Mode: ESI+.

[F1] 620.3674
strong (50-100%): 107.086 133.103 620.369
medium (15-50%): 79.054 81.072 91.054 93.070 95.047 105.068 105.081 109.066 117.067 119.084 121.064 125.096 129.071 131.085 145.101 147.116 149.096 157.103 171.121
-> Low-mass fragments fit 145.101 C11H13+, 131.085 C10H11+, 107.086 C8H11+, 93.070 C7H9+, 91.054 C7H7+, 79.054 C6H7+. Elutes at 2.6 min.

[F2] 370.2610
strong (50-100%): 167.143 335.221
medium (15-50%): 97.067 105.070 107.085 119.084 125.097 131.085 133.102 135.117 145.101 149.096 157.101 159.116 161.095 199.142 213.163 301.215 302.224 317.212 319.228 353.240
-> Tentative composition C20H36NO5+. Elutes at 2.6 min.
Peak formulas, by exact mass: m/z 335.221 C20H31O4+ (H2O + NH3 lost); m/z 317.212 C20H29O3+ (2 H2O + NH3 lost); m/z 167.143 C11H19O+; m/z 159.116 C12H15+; m/z 157.101 C12H13+; m/z 149.096 C10H13O+; m/z 145.101 C11H13+; m/z 131.085 C10H11+; m/z 125.097 C8H13O+; m/z 107.085 C8H11+; m/z 105.070 C8H9+

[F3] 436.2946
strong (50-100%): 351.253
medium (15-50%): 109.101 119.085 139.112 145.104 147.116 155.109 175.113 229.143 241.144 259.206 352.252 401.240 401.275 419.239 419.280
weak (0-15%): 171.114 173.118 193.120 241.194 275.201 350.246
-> Low-mass fragments fit 173.118 C9H17O3+, 147.116 C11H15+, 139.112 C9H15O+, 119.085 C9H11+, 109.101 C8H13+. Elutes at 2.6 min.

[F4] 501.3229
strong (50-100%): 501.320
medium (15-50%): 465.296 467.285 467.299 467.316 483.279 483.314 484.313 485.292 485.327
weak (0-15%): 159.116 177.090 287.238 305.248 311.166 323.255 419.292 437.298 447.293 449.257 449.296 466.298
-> Tentative composition C30H45O6+. Elutes at 2.6 min.

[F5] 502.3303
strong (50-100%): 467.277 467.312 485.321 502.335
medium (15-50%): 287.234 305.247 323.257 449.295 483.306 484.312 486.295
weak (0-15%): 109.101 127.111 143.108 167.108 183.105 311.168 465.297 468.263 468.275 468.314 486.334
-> Tentative formulas, best first: C24H50NNaO6P+, score 0.11. Low-mass fragments fit 109.101 C8H13+. Elutes at 2.6 min.

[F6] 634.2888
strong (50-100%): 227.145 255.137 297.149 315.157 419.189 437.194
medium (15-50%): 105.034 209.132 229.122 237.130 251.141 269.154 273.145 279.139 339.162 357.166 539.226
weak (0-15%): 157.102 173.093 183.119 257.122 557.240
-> Tentative composition C32H44NO12+. Elutes at 2.6 min.
Peak formulas, by exact mass: m/z 557.240 C30H37O10+ (C2H7NO2 lost); m/z 539.226 C30H35O9+ (C2H9NO3 lost); m/z 437.194 C26H29O6+ (C6H15NO6 lost); m/z 419.189 C19H31O10+; m/z 339.162 C24H21NO+•; m/z 315.157 C19H23O4+; m/z 297.149 C19H21O3+; m/z 279.139 C19H19O2+; m/z 269.154 C18H21O2+; m/z 257.122 C9H21O8+; m/z 255.137 C17H19O2+; m/z 229.122 C15H17O2+; m/z 209.132 C16H17+; m/z 157.102 C12H13+; m/z 105.034 C7H5O+

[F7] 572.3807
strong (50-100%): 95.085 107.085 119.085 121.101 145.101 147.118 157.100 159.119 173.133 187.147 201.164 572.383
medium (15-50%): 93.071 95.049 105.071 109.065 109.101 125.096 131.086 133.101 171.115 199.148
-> Likely formula C30H50O9 ([M+NH4]+, ion C30H54NO9+). Elutes at 2.6 min.
Peak formulas, by exact mass: m/z 572.383 C30H54NO9+ (precursor); m/z 201.164 C15H21+; m/z 199.148 C15H19+; m/z 173.133 C13H17+; m/z 157.100 C12H13+; m/z 145.101 C11H13+; m/z 131.086 C10H11+; m/z 125.096 C8H13O+; m/z 119.085 C9H11+; m/z 109.101 C8H13+; m/z 109.065 C7H9O+; m/z 107.085 C8H11+; m/z 105.071 C8H9+; m/z 95.085 C7H11+; m/z 95.049 C6H7O+; m/z 93.071 C7H9+

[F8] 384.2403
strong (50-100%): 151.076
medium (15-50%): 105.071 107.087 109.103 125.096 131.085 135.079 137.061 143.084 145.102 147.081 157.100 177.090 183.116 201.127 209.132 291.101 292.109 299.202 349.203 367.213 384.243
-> Likely formula C20H30O6 ([M+NH4]+, ion C20H34NO6+). Elutes at 2.6 min.
Peak formulas, by exact mass: m/z 367.213 C20H31O6+ (NH3 lost); m/z 349.203 C20H29O5+ (H2O + NH3 lost); m/z 209.132 C16H17+ (C4H17NO6 lost); m/z 201.127 C14H17O+ (C6H17NO5 lost); m/z 183.116 C14H15+; m/z 177.090 C11H13O2+; m/z 157.100 C12H13+; m/z 151.076 C9H11O2+; m/z 147.081 C10H11O+; m/z 145.102 C11H13+; m/z 137.061 C8H9O2+; m/z 131.085 C10H11+; m/z 125.096 C8H13O+; m/z 105.071 C8H9+

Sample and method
Source given for the study: eudicotyledons
Instrument: Maxis II q-TOF
Preparation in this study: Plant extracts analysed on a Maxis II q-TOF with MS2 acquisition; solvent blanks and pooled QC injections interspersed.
Title: Various plant parts
Tags: Euphorbia, LC-MS
MassIVE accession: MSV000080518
